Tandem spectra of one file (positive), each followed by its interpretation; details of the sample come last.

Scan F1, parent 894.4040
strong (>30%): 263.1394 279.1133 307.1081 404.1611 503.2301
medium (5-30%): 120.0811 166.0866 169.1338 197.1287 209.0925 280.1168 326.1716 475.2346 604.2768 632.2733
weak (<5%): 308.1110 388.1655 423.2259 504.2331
Low-mass fragments fit 169.1338 C9H17N2O+, 120.0811 C8H10N+. RT = 5.1 min

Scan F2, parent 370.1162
strong (>30%): 326.1268 [C19H17N3NaO+] 370.1168 [precursor]
medium (5-30%): 156.0420 [C8H7NNaO+] 193.0739 [C11H10N2Na+] 209.0785 231.0767 [C12H11N2O3+] 239.0428 [C11H8N2NaO3+] 249.0874 327.1306
weak (<5%): 107.0855 121.0286 123.0416 [C5H8NaO2+] 123.0805 [C8H11O+] 123.1170 134.0968 [C9H12N+] 182.0579 [C10H9NNaO+] 185.0714 [C11H9N2O+] 210.0530 [C11H9NNaO2+] 232.0803 237.0636 [C12H10N2NaO2+] 250.0906
C20H17N3NaO3+; most likely C20H17N3O3 as [M+Na]+. No structure assigned. This ion alone may not settle the call. Estimated probability 0.88. RT = 5.2 min

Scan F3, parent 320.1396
strong (>30%): 160.0760 [C10H10NO+] 187.0868 [C11H11N2O+]
medium (5-30%): 173.0712 [C10H9N2O+] 188.0900
weak (<5%): 161.0793
Tentative composition C19H18N3O2+. Estimated probability 0.53. RT = 5.2 min.
Possible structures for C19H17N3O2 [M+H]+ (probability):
  CN1c2ccccc2C(=O)N2CCc3c([nH]c4ccc(O)cc34)C21, p=42%
  something else, p=58%

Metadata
Source: Streptomyces sp.
MS platform: Q Exactive
Medium: ISP-2 agar
Method: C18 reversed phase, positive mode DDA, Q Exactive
Material: culture extract
Time: 14 days
Extract: methanol
Title: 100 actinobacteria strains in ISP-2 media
